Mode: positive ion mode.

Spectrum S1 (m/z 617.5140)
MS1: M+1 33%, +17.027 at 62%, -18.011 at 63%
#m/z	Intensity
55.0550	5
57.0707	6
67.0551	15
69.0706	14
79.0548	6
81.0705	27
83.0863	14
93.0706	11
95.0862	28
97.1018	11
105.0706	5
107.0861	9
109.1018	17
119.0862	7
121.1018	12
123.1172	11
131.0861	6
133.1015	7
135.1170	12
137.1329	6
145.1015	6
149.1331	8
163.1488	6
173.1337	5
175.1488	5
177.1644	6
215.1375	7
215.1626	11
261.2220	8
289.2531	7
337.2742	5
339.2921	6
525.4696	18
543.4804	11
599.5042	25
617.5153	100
Losses from the precursor: H2O to 599.5042. Best ion formula, uncertain: C39H69O5+. Elutes at 10.5 min.

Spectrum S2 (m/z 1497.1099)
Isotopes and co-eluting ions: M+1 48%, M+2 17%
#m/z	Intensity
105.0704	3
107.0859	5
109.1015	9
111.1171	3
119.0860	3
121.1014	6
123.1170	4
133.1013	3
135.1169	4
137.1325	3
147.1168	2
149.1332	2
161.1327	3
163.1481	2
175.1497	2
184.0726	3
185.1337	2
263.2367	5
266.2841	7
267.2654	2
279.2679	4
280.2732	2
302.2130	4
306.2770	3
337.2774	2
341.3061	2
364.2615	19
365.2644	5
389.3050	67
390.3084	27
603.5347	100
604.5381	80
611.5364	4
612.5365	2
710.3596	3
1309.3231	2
Low-mass fragments fit 121.1014 C9H13+, 109.1015 C8H13+, 107.0859 C8H11+. No formula scored well. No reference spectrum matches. Elutes at 10.8 min.

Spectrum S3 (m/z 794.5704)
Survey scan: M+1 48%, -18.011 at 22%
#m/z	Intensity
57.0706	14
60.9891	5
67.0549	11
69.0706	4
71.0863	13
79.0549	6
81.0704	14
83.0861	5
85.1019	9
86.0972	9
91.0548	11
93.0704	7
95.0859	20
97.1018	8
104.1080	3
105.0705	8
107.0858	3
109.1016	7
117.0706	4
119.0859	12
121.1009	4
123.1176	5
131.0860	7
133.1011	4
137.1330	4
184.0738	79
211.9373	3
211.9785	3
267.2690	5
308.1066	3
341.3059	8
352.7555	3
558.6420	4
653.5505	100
Ion formula C45H81NO8P+; adduct and structure open. Likely class: Glycerophospholipids. Elutes at 10.9 min.

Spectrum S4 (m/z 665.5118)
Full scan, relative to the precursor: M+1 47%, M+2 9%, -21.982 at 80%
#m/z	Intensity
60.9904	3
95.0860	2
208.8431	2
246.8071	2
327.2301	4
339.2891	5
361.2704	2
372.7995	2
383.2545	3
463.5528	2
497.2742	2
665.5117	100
Ion formula C41H70NaO5+; adduct and structure open. Another ion of the same compound would help confirm this. Elutes at 11.0 min.

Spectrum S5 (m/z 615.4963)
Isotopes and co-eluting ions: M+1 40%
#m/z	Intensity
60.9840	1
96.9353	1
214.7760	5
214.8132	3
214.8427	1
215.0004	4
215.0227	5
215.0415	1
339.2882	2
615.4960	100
Best ion formula, uncertain: C37H68NaO5+. This scan alone may not settle the call. Elutes at 11.0 min.

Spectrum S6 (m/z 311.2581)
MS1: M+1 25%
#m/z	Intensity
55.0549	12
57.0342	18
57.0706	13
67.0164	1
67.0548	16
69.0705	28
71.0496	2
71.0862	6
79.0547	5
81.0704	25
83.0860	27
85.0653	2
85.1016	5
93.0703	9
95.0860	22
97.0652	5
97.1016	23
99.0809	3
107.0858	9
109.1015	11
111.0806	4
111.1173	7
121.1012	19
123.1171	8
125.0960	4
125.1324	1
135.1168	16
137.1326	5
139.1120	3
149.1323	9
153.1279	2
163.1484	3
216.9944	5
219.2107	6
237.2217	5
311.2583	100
Tentatively the lipid MG 16:1 (C19H36O4, [M+H-H2O]+). Elutes at 11.0 min.

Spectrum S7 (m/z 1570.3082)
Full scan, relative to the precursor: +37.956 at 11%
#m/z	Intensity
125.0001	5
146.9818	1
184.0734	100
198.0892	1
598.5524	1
Tentatively the lipid SM 40:2;O2 (C45H89N2O6P, [2M+H]+). Another ion of the same compound would help confirm this. Elutes at 11.2 min.

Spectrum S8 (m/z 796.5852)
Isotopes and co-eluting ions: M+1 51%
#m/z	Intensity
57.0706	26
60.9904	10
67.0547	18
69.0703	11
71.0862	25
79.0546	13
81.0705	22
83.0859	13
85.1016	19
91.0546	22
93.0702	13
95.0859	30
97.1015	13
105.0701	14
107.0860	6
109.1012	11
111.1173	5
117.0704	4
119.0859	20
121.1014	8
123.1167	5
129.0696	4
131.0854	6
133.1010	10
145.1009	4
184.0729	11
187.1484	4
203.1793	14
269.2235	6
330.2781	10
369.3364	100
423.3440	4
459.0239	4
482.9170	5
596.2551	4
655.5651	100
Ion formula C45H83NO8P+; adduct and structure open. Likely class: Glycerophospholipids. Elutes at 11.3 min.

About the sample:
Organism: Mus musculus
Acquired on: Thermo Q Exactive HF-X Orbitrap
Preparation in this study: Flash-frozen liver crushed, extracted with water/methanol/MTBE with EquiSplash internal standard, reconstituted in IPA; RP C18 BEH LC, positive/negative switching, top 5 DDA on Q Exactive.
Genotype: p53 K316P mutant
Extract: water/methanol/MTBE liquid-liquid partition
Method: reversed phase C18 lipidomics, positive/negative switching
Material: liver
Strain: C57BL/6J
Dataset: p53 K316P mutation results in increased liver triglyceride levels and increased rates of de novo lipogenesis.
